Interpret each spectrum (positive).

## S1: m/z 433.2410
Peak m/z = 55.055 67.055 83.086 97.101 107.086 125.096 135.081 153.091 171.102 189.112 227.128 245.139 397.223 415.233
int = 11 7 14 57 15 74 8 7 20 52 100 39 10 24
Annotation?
Tentative formulas, best first: C25H37O4S+ 0.41. Small ions: 171.102 C9H15O3+, 153.091 C9H13O2+, 135.081 C9H11O+, 125.096 C8H13O+, 107.086 C8H11+, 97.101 C7H13+, 83.086 C6H11+, 67.055 C5H7+, 55.055 C4H7+. RT = 4.0 min

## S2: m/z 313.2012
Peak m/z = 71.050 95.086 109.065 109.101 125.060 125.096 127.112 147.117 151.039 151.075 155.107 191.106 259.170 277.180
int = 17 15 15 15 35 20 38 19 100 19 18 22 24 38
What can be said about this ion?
C17H29O5+; most likely C17H28O5 as [M+H]+. No structure assigned. (p = 0.75). RT = 3.0 min.
Peak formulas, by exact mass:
m/z 277.180 C17H25O3+ (loss of 2 H2O)
m/z 259.170 C17H23O2+ (loss of 3 H2O)
m/z 155.107 C9H15O2+
m/z 151.075 C9H11O2+
m/z 151.039 C8H7O3+
m/z 147.117 C11H15+
m/z 127.112 C8H15O+
m/z 125.096 C8H13O+
m/z 125.060 C7H9O2+
m/z 109.101 C8H13+
m/z 109.065 C7H9O+
m/z 95.086 C7H11+
m/z 71.050 C4H7O+

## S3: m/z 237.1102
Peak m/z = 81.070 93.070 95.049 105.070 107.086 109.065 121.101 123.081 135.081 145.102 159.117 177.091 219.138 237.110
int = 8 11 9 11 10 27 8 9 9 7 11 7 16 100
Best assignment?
C11H18NaO4+; most likely C11H18O4 as [M+Na]+. No structure assigned. A better scan would help confirm this. (p = 0.72). RT = 3.4 min.
Peak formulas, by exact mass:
m/z 237.110 C11H18NaO4+ precursor
m/z 177.091 C11H13O2+ (loss of H5NaO2)
m/z 145.102 C11H13+ (loss of H5NaO4)
m/z 135.081 C9H11O+
m/z 123.081 C8H11O+
m/z 121.101 C9H13+
m/z 109.065 C7H9O+
m/z 107.086 C8H11+
m/z 105.070 C8H9+
m/z 95.049 C6H7O+
m/z 93.070 C7H9+
m/z 81.070 C6H9+

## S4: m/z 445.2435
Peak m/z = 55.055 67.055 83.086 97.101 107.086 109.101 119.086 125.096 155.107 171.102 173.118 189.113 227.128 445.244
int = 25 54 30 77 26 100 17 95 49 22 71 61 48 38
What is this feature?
C22H37O9+; most likely C22H36O9 as [M+H]+. No structure assigned. (p = 0.72). RT = 3.8 min.
Peak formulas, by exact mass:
m/z 445.244 C22H37O9+ precursor
m/z 227.128 C12H19O4+
m/z 189.113 C9H17O4+
m/z 173.118 C9H17O3+
m/z 171.102 C9H15O3+
m/z 155.107 C9H15O2+
m/z 125.096 C8H13O+
m/z 119.086 C9H11+
m/z 109.101 C8H13+
m/z 107.086 C8H11+
m/z 97.101 C7H13+
m/z 83.086 C6H11+
m/z 67.055 C5H7+
m/z 55.055 C4H7+

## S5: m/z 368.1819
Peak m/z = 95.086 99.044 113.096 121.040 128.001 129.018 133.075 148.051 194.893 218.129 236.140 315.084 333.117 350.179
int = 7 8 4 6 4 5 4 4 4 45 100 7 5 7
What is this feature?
C17H26N3O6+; most likely C17H25N3O6 as [M+H]+. No structure assigned. Class: Pyrimidine nucleosides. (p = 0.88). RT = 2.9 min.
Peak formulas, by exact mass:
m/z 236.140 C12H18N3O2+
m/z 218.129 C12H16N3O+
m/z 148.051 C7H6N3O+
m/z 133.075 C8H9N2+
m/z 129.018 C5H5O4+
m/z 121.040 C6H5N2O+
m/z 113.096 C7H13O+
m/z 99.044 C5H7O2+
m/z 95.086 C7H11+
Candidates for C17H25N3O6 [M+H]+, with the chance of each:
15% CCCCCC(O)c1cnc2ccn(C3OC(CO)C(O)C3O)c(=O)n12 (in silico)
85% other

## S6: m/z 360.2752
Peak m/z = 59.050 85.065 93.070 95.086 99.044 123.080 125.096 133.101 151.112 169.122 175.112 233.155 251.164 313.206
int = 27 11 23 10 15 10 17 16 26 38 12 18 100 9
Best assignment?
Tentative formulas, best first: C19H38NO5+ 0.50. Assuming C19H38NO5+: peaks explained: 175.112 C12H15O+, 169.122 C10H17O2+, 151.112 C10H15O+, 133.101 C10H13+, 125.096 C8H13O+, 123.080 C8H11O+, 99.044 C5H7O2+, 95.086 C7H11+, 93.070 C7H9+, 85.065 C5H9O+, 59.050 C3H7O+. RT = 3.6 min

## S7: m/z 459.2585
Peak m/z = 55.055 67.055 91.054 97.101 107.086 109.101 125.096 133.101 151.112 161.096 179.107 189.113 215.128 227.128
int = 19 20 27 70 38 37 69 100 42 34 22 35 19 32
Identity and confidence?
Best ion formula, uncertain: C23H39O9+. (p = 0.83). RT = 3.9 min.
Peak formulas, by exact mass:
m/z 227.128 C12H19O4+
m/z 215.128 C11H19O4+
m/z 189.113 C9H17O4+
m/z 179.107 C11H15O2+
m/z 161.096 C11H13O+
m/z 151.112 C10H15O+
m/z 133.101 C10H13+
m/z 125.096 C8H13O+
m/z 109.101 C8H13+
m/z 107.086 C8H11+
m/z 97.101 C7H13+
m/z 91.054 C7H7+
m/z 67.055 C5H7+
m/z 55.055 C4H7+

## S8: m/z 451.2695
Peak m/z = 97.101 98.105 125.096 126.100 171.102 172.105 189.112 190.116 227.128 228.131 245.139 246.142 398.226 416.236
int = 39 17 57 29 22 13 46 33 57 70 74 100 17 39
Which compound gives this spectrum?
Small ions: 171.102 C9H15O3+, 125.096 C8H13O+, 97.101 C7H13+. RT = 4.0 min

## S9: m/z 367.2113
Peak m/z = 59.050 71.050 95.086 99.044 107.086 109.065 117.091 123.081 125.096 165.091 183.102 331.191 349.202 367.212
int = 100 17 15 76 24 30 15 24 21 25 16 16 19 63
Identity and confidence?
Best ion formula, uncertain: C20H31O6+. A better scan would help confirm this. (p = 0.90). RT = 3.3 min.
Peak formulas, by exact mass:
m/z 367.212 C20H31O6+ precursor
m/z 349.202 C20H29O5+ (loss of H2O)
m/z 331.191 C20H27O4+ (loss of 2 H2O)
m/z 183.102 C10H15O3+
m/z 165.091 C10H13O2+
m/z 125.096 C8H13O+
m/z 123.081 C8H11O+
m/z 117.091 C6H13O2+
m/z 109.065 C7H9O+
m/z 107.086 C8H11+
m/z 99.044 C5H7O2+
m/z 95.086 C7H11+
m/z 71.050 C4H7O+
m/z 59.050 C3H7O+

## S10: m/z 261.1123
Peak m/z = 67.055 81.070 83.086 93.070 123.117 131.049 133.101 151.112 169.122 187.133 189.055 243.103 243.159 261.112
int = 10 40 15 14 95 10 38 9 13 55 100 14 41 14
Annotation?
C15H17O4+; most likely C15H16O4 as [M+H]+. No structure assigned. RT = 3.2 min

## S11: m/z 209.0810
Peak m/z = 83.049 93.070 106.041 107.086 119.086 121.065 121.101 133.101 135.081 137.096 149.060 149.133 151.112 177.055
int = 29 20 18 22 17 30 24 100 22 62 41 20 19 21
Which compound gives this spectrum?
Ion formula C11H13O4+; adduct and structure open. A better scan would help confirm this. (p = 0.98). RT = 3.4 min.
Peak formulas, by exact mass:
m/z 177.055 C10H9O3+ (loss of CH4O)
m/z 149.060 C9H9O2+ (loss of C2H4O2)
m/z 137.096 C9H13O+ (loss of C2O3)
m/z 135.081 C9H11O+ (loss of C2H2O3)
m/z 121.101 C9H13+ (loss of C2O4)
m/z 121.065 C8H9O+ (loss of C3H4O3)
m/z 119.086 C9H11+ (loss of C2H2O4)
m/z 107.086 C8H11+
m/z 106.041 C7H6O+•
m/z 93.070 C7H9+
m/z 83.049 C5H7O+

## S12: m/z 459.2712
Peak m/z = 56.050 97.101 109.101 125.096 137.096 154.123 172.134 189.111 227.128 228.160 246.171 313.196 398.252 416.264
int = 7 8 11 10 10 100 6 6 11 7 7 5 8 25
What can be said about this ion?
C22H39N2O8+; most likely C22H38N2O8 as [M+H]+. No structure assigned. (p = 0.89). RT = 3.6 min.
Peak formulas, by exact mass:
m/z 416.264 C21H38NO7+ (loss of HNCO)
m/z 246.171 C12H24NO4+
m/z 228.160 C12H22NO3+
m/z 227.128 C12H19O4+
m/z 189.111 C9H17O4+
m/z 172.134 C9H18NO2+
m/z 154.123 C9H16NO+
m/z 137.096 C9H13O+
m/z 125.096 C8H13O+
m/z 109.101 C8H13+
m/z 97.101 C7H13+
m/z 56.050 C3H6N+

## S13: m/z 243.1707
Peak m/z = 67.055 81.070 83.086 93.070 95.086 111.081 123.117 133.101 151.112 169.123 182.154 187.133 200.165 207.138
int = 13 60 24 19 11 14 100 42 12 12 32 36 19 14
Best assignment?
Best ion formula, uncertain: C12H23N2O3+. This spectrum alone may not be enough to confirm it. (p = 0.56). RT = 3.2 min.
Peak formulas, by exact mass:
m/z 200.165 C11H22NO2+ (loss of HNCO)
m/z 187.133 C10H19O3+ (loss of C2H4N2)
m/z 182.154 C11H20NO+ (loss of CH3NO2)
m/z 169.123 C10H17O2+ (loss of C2H6N2O)
m/z 151.112 C10H15O+ (loss of C2H8N2O2)
m/z 133.101 C10H13+
m/z 123.117 C9H15+
m/z 111.081 C7H11O+
m/z 95.086 C7H11+
m/z 93.070 C7H9+
m/z 83.086 C6H11+
m/z 81.070 C6H9+
m/z 67.055 C5H7+

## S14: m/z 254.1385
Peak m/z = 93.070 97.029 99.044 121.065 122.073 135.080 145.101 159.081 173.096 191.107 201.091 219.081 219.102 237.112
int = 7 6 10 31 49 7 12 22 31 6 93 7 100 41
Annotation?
Best ion formula, uncertain: C13H20NO4+. (p = 0.53). RT = 3.1 min.
Peak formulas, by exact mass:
m/z 237.112 C13H17O4+ (loss of NH3)
m/z 219.102 C13H15O3+ (loss of H2O + NH3)
m/z 201.091 C13H13O2+ (loss of 2 H2O + NH3)
m/z 191.107 C12H15O2+ (loss of CH5NO2)
m/z 173.096 C12H13O+ (loss of CH7NO3)
m/z 159.081 C11H11O+ (loss of C2H9NO3)
m/z 145.101 C11H13+
m/z 135.080 C9H11O+
m/z 122.073 C8H10O+•
m/z 121.065 C8H9O+
m/z 99.044 C5H7O2+
m/z 97.029 C5H5O2+
m/z 93.070 C7H9+

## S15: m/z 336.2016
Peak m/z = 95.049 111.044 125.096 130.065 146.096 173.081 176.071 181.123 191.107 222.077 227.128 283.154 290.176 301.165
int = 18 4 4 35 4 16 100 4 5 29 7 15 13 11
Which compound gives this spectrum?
Best ion formula, uncertain: C15H30NO7+. (p = 0.73). RT = 3.1 min.
Peak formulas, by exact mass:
m/z 301.165 C15H25O6+ (loss of H2O + NH3)
m/z 283.154 C15H23O5+ (loss of 2 H2O + NH3)
m/z 227.128 C12H19O4+
m/z 191.107 C12H15O2+
m/z 176.071 C10H10NO2+
m/z 173.081 C8H13O4+
m/z 111.044 C6H7O2+
m/z 95.049 C6H7O+

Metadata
Species: Homo sapiens
Instrument: Q Exactive
Material: skin swab
Study: Pharm vs Control Skin study
